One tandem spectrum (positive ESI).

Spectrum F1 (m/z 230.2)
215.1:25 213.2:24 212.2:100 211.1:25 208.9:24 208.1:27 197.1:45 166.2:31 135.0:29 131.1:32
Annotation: Best ion formula, uncertain: C12H24NO3+. Retention 233 s.

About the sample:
Organism: Homo sapiens
Instrument: maXis
Preparation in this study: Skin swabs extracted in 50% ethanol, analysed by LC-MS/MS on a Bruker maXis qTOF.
This injection: time: day 7; material: facial skin swab
Dataset: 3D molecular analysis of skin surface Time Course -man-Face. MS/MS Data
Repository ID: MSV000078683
